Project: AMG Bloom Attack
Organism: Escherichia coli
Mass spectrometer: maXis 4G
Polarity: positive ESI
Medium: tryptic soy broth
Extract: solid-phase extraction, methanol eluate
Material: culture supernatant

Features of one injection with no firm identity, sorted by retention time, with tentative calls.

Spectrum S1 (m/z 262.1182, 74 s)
86.0952	69	C5H12N+
91.0511	41	C2H7N2O2+
120.0796	32	C8H10N+
157.1314	54
175.0839	31	C10H11N2O+ (C3H5NO2 lost)
188.0699	50	C11H10NO2+ (C2H6N2O lost)
197.1285	28
203.0794	72	C11H11N2O2+ (C2H5NO lost)
244.1618	58
245.0940	100
Result: Tentative composition C13H16N3O3+. Confidence 0.78.

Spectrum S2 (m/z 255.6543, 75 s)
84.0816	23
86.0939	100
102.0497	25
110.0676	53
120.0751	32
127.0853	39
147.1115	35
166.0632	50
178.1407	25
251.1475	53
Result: Not annotated.

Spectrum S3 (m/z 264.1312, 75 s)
84.0806	18	C5H10N+
86.0947	100	C5H12N+
91.0536	28	C7H7+
147.1121	15
157.0740	10
157.1317	54	C8H17N2O+
171.1102	20
244.1647	71
246.0943	32
264.1317	13	C11H19N3NaO3+ (precursor)
Result: C11H19N3NaO3+; most likely C11H19N3O3 as [M+Na]+. No structure assigned. Class: Carboxylic acids and derivatives. Another ion of the same compound would help confirm this. Confidence 0.89.

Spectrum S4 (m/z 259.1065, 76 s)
84.0421	32
84.0786	13	C5H10N+
86.0955	26
120.0793	100	C8H10N+
175.0881	13
188.0689	26	C11H10NO2+ (C3H5NO lost)
197.1270	18
231.1130	41	C13H15N2O2+ (CO lost)
245.0911	36	C13H13N2O3+ (CH2 lost)
259.1055	18	C14H15N2O3+ (precursor)
Result: Tentative composition C14H15N2O3+. Confidence 0.64.

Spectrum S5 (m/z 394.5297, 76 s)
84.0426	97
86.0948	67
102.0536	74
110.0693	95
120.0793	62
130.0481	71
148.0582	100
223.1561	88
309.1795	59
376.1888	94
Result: By mass alone: 102.0536 C4H8NO2+, 86.0948 C5H12N+. Commonly read as 86.0948 (leucine or isoleucine immonium), though other structures fit.

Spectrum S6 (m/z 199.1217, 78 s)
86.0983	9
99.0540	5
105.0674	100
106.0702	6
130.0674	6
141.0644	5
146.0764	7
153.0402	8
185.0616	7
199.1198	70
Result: The ion is C13H15N2+. This scan alone may not settle the call. Much of the strong signal is not assigned to this ion.

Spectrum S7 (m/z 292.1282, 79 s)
129.1035	18
130.0633	31	C9H8N+
136.0765	37
144.0770	32
146.0590	57	C9H8NO+
159.0907	24	C10H11N2+
188.0697	100	C11H10NO2+
205.0970	76	C11H13N2O2+ (C3H5NO2 lost)
245.0919	16	C13H13N2O3+ (CH5NO lost)
292.1272	31	C14H18N3O4+ (precursor)
Result: Likely NC(CO)C(=O)NC(Cc1c[nH]c2ccccc12)C(=O)O or a close isomer (C14H17N3O4, [M+H]+). Class: Carboxylic acids and derivatives. Confidence 0.72.
Chance of each structure for C14H17N3O4 [M+H]+: NC(CO)C(=O)NC(Cc1c[nH]c2ccccc12)C(=O)O, p=0.72 | NC(COC(=O)C(N)Cc1c[nH]c2ccccc12)C(=O)O, p=0.04 | something else, p=0.24

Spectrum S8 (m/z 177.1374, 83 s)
79.0543	16	C6H7+ (C5H10N2 lost)
121.0730	19
122.0816	31
123.0900	48	C7H11N2+ (C4H6 lost)
134.0692	15
135.0899	38	C8H11N2+ (C3H6 lost)
136.1093	14
149.0216	14
162.1139	10
177.1377	100	C11H17N2+ (precursor)
Result: C11H17N2+; most likely C11H16N2 as [M+H]+. No structure assigned. This scan alone may not settle the call. Confidence 0.87.

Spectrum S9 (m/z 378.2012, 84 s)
116.0698	74	C5H10NO2+
119.0492	6	C8H7O+
136.0741	100	C8H10NO+
137.0758	12
235.1427	76	C13H19N2O2+
236.1487	10
261.1200	7	C14H17N2O3+
263.1386	32	C14H19N2O3+
279.1300	8	C14H19N2O4+ (C5H9NO lost)
376.1996	7
Result: Tentatively Tyr-Val-Pro, CC(C)C(NC(=O)C(N)Cc1ccc(O)cc1)C(=O)N1CCCC1C(=O)O or a related isomer (C19H27N3O5, [M+H]+). Confidence 0.68.
Chance of each structure for C19H27N3O5 [M+H]+: Tyr-Val-Pro, CC(C)C(NC(=O)C(N)Cc1ccc(O)cc1)C(=O)N1CCCC1C(=O)O, p=0.68 | Val-Tyr-Pro, CC(C)C(N)C(=O)NC(Cc1ccc(O)cc1)C(=O)N1CCCC1C(=O)O, p=0.12 | something else, p=0.20

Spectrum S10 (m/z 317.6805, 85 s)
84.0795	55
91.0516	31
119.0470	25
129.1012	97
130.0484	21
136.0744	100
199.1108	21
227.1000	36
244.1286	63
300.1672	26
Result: By mass alone: 84.0795 C5H10N+. Commonly read as 84.0795 (lysine or pipecolate immonium), though other structures fit.

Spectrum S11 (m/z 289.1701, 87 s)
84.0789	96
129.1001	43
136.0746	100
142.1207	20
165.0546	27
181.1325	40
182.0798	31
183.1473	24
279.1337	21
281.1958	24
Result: By mass alone: 84.0789 C5H10N+. Commonly read as 84.0789 (lysine or pipecolate immonium), though other structures fit.

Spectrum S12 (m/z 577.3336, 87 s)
84.0790	15	C5H10N+
129.1008	12	C6H13N2O+
183.1480	5	C10H19N2O+
245.1270	6	C14H17N2O2+
279.1326	27
299.2068	36
300.2113	6
378.1990	6
575.2809	10
577.3339	100	C28H45N6O7+ (precursor)
Result: C28H45N6O7+; most likely C28H44N6O7 as [M+H]+. No structure assigned. Confidence 0.80.

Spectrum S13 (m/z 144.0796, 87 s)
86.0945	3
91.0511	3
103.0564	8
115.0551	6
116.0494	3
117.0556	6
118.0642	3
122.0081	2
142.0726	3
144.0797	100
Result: The ion is C10H10N+. This scan alone may not settle the call.

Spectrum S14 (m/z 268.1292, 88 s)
84.0772	19
86.0942	9	C5H12N+
110.0698	66	C5H8N3+
144.0796	54	C10H10N+
145.0784	10
156.0734	46
157.0791	8
222.1235	19	C11H16N3O2+ (CH2O2 lost)
222.1616	10
268.1283	100	C12H18N3O4+ (precursor)
Result: C12H18N3O4+; most likely C12H17N3O4 as [M+H]+. No structure assigned. Class: Carboxylic acids and derivatives. This scan alone may not settle the call. Confidence 0.78.

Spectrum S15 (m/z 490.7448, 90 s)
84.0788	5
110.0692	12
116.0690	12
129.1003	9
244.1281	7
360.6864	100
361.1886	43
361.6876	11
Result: By mass alone: 116.0690 C5H10NO2+, 84.0788 C5H10N+.

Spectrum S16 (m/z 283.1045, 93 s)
84.9593	19
86.0945	49	C5H12N+
110.0710	20
116.0705	37	C5H10NO2+
129.1021	16	C6H13N2O+
211.1392	16
217.1514	13
229.0935	27
263.1895	13
283.1003	100	C14H16N2NaO3+ (precursor)
Result: Tentatively cyclo(tyrosyl-prolyl), O=C1NC(Cc2ccc(O)cc2)C(=O)N2CCCC12 or a related isomer (C14H16N2O3, [M+Na]+). Class: Carboxylic acids and derivatives. Another ion of the same compound would help confirm this. Confidence 0.60.

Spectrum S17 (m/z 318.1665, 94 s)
84.0794	29	C5H10N+
86.0948	25	C5H12N+
129.1024	43	C6H13N2O+
136.0748	100	C8H10NO+
199.1121	25
227.1021	17	C10H15N2O4+ (C3H9NO2 lost)
244.1299	41
244.1635	25	C11H22N3O3+ (C2H2O3 lost)
255.1126	19
286.1666	100
Result: Tentative composition C13H24N3O6+. The call may need more than this one scan. Confidence 0.71.
Chance of each structure for C13H23N3O6 [M+H]+: Leu-Asp-Ala, CC(C)CC(N)C(=O)NC(CC(=O)O)C(=O)NC(C)C(=O)O, p=0.09 | Ile-Asp-Ala, CCC(C)C(N)C(=O)NC(CC(=O)O)C(=O)NC(C)C(=O)O, p=0.05 | something else, p=0.86

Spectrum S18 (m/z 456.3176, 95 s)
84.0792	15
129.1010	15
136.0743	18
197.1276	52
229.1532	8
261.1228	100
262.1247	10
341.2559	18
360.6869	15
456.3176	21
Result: C22H42N5O5+; most likely C22H41N5O5 as [M+H]+. No structure assigned.

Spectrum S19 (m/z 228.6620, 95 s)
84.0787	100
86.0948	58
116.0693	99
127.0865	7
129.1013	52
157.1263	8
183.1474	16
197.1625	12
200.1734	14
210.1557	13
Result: No annotation.

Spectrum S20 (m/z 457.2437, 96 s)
84.0793	8	C5H10N+
129.1003	10	C6H13N2O+
136.0745	22	C8H10NO+
154.0724	9
155.0802	8	C7H11N2O2+
197.1279	57	C10H17N2O2+
261.1230	100
262.1263	13
341.2550	12	C22H33N2O+
360.6861	10
Result: Tentatively Mabetailiamide, CC(C)C1NC(=O)C2CCCN2C(=O)C(Cc2ccc(O)cc2)NC(=O)C2CCCN2C1=O or a related isomer (C24H32N4O5, [M+H]+). Confidence 0.57.
Chance of each structure for C24H32N4O5 [M+H]+: Mabetailiamide, CC(C)C1NC(=O)C2CCCN2C(=O)C(Cc2ccc(O)cc2)NC(=O)C2CCCN2C1=O, p=0.57 | something else, p=0.43

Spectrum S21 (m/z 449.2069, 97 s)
104.0518	45	C4H10NS+
116.0694	28	C5H10NO2+
129.1008	32	C6H13N2O+
136.0742	53	C8H10NO+
244.1290	46
247.1109	27
261.1219	64
316.1320	30	C13H22N3O4S+
317.6808	90
318.1650	100	C13H24N3O6+
Result: Tentative composition C18H33N4O7S+. This scan alone may not settle the call. Confidence 0.73.
Chance of each structure for C18H32N4O7S [M+H]+: CSCCC(NC(=O)C(NC(=O)C(N)C(C)O)C(C)O)C(=O)N1CCCC1C(=O)O, p=0.24 | something else, p=0.76

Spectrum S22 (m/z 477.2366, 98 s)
150.0537	12	C8H8NO2+
151.0610	9	C6H7N4O+
157.0970	10	C7H13N2O2+
214.0522	20	C9H12NO3S+
229.1536	100	C11H21N2O3+
230.1117	9	C9H16N3O4+
230.1563	11
249.0897	35
283.1047	25	C8H19N4O5S+
317.1024	9	C14H21O6S+
Result: C20H37N4O7S+; most likely C20H36N4O7S as [M+H]+. No structure assigned. Confidence 0.75.

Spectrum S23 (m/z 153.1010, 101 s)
80.0486	7	C5H6N+ (C3H7NO lost)
98.0807	4
111.0254	5
120.0638	5
123.0893	62	C7H11N2+ (CH2O lost)
127.0482	4
127.1212	4
134.0538	4
135.0885	21
153.1013	100	C8H13N2O+ (precursor)
Result: C8H13N2O+; most likely C8H12N2O as [M+H]+. No structure assigned. This scan alone may not settle the call. Confidence 0.80.

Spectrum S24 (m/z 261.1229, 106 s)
84.0795	11	C5H10N+
86.0951	23	C5H12N+
91.0528	11	C7H7+
107.0486	35	C7H7O+
120.0807	28	C8H10N+
136.0746	40	C8H10NO+
154.0733	14
155.0809	19	C7H11N2O2+
157.1363	16
261.1216	100	C14H17N2O3+ (precursor)
Result: Likely cyclo(tyrosyl-prolyl), O=C1NC(Cc2ccc(O)cc2)C(=O)N2CCCC12 or a close isomer (C14H16N2O3, [M+H]+). Class: Carboxylic acids and derivatives. Confidence 0.79.
Chance of each structure for C14H16N2O3 [M+H]+: cyclo(tyrosyl-prolyl), O=C1NC(Cc2ccc(O)cc2)C(=O)N2CCCC12, p=0.79 | O=C1NC2CCCN(C2=O)C1Cc1ccc(O)cc1, p=0.06 | something else, p=0.15

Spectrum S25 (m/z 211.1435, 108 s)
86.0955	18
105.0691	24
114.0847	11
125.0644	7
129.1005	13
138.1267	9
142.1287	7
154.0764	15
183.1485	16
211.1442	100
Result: Tentative composition C11H19N2O2+.

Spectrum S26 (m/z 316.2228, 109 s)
84.0793	41	C5H10N+
86.0952	39	C5H12N+
120.0783	25	C8H10N+
129.1021	26	C6H13N2O+
199.1135	32
199.1801	39	C11H23N2O+
244.1649	50	C11H22N3O3+ (C4H8O lost)
255.1125	27
286.1648	100
300.1713	26
Result: C15H30N3O4+; most likely C15H29N3O4 as [M+H]+. No structure assigned. Confidence 0.96.

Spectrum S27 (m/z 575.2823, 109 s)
120.0791	36	C8H10N+
217.1339	36	C13H17N2O+
226.1163	13	C10H16N3O3+
234.1068	12	C8H16N3O5+
245.1288	35
276.1361	9	C19H18NO+
302.1511	13
331.1627	33	C18H23N2O4+
428.2144	45
575.2839	100	C27H39N6O8+ (precursor)
Result: Likely NC(=O)CCC(NC(=O)C1CCCN1C(=O)C1CCCN1C(=O)C(N)Cc1ccccc1)C(=O)NC(CO)C(=O)O or a close isomer (C27H38N6O8, [M+H]+). Class: Polypeptides. Confidence 0.74.
Chance of each structure for C27H38N6O8 [M+H]+: NC(=O)CCC(NC(=O)C1CCCN1C(=O)C1CCCN1C(=O)C(N)Cc1ccccc1)C(=O)NC(CO)C(=O)O, p=0.74 | something else, p=0.26

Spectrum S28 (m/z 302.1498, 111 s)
86.0954	15	C5H12N+
116.0698	6	C5H10NO2+
125.0714	5	C6H9N2O+
129.1014	5	C6H13N2O+
130.0642	6	C9H8N+
157.1326	8
188.0710	18	C11H10NO2+
197.1302	5	C15H17+
205.0962	36	C11H13N2O2+ (C5H7NO lost)
302.1499	100	C16H20N3O3+ (precursor)
Result: C16H20N3O3+; most likely C16H19N3O3 as [M+H]+. No structure assigned. Confidence 0.76.
Chance of each structure for C16H19N3O3 [M+H]+: prolyltryptophan, O=C(O)C(Cc1c[nH]c2ccccc12)NC(=O)C1CCCN1, p=0.21 | something else, p=0.79

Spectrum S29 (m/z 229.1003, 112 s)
125.0697	34	C6H9N2O+
153.1018	12	C8H13N2O+ (C2H4OS lost)
181.0972	100	C9H13N2O2+ (CH4S lost)
182.1006	8
229.1005	41	C10H17N2O2S+ (precursor)
Result: Tentatively cyclo(methionylpropyl), CSCCC1NC(=O)C2CCCN2C1=O or a related isomer (C10H16N2O2S, [M+H]+). Confidence 0.60.
Chance of each structure for C10H16N2O2S [M+H]+: cyclo(methionylpropyl), CSCCC1NC(=O)C2CCCN2C1=O, p=0.60 | something else, p=0.40

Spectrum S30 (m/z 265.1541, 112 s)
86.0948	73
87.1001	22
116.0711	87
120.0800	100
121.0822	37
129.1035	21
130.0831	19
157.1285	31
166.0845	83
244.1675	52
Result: The ion is C14H21N2O3+. This scan alone may not settle the call.

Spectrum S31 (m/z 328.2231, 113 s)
86.0953	80	C5H12N+
107.0466	6
110.0680	6
116.0699	100	C5H10NO2+
136.0715	11	C3H10N3O3+
185.1656	93
213.1601	45	C11H21N2O2+
229.1511	6	C11H21N2O3+ (C5H9NO lost)
299.1439	6
301.0325	6
Result: Tentatively Ile-Val-Pro, CCC(C)C(N)C(=O)NC(C(=O)N1CCCC1C(=O)O)C(C)C or a related isomer (C16H29N3O4, [M+H]+). Class: Carboxylic acids and derivatives. Confidence 0.52.
Chance of each structure for C16H29N3O4 [M+H]+: Val-Leu-Pro, CC(C)CC(NC(=O)C(N)C(C)C)C(=O)N1CCCC1C(=O)O, p=0.29 | Val-Ile-Pro, CCC(C)C(NC(=O)C(N)C(C)C)C(=O)N1CCCC1C(=O)O, p=0.14 | Ile-Val-Pro, CCC(C)C(N)C(=O)NC(C(=O)N1CCCC1C(=O)O)C(C)C, p=0.06 | Leu-Val-Pro, CC(C)CC(N)C(=O)NC(C(=O)N1CCCC1C(=O)O)C(C)C, p=0.05 | something else, p=0.46

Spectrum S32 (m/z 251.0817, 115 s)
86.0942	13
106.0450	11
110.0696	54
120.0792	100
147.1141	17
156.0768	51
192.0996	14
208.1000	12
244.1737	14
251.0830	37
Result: By mass alone: 86.0942 C5H12N+.

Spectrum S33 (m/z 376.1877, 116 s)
84.0786	14	C5H10N+
86.0945	11	C5H12N+
110.0694	9	C5H8N3+
116.0694	44	C5H10NO2+
120.0638	9	C4H10NO3+
136.0752	29	C8H10NO+
186.1216	9	C8H16N3O2+
233.1284	100
261.1239	34
279.1317	10	C14H19N2O4+ (C5H7NO lost)
Result: Tentatively Pro-Tyr-Pro, O=C(NC(Cc1ccc(O)cc1)C(=O)N1CCCC1C(=O)O)C1CCCN1 or a related isomer (C19H25N3O5, [M+H]+). Confidence 0.54.
Chance of each structure for C19H25N3O5 [M+H]+: Pro-Tyr-Pro, O=C(NC(Cc1ccc(O)cc1)C(=O)N1CCCC1C(=O)O)C1CCCN1, p=0.54 | Tyr-Pro-Pro, NC(Cc1ccc(O)cc1)C(=O)N1CCCC1C(=O)N1CCCC1C(=O)O, p=0.04 | something else, p=0.42

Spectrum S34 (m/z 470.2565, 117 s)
86.0959	10	C5H12N+
110.0699	9	C5H8N3+
130.0477	14
147.0766	11	C5H11N2O3+
181.1333	51	C10H17N2O+
199.0898	11
209.1281	10	C11H17N2O2+
227.0856	16
244.1283	100	C10H18N3O4+
245.1299	18
Result: Tentative composition C21H36N5O7+. Another ion of the same compound would help confirm this. Confidence 0.61.
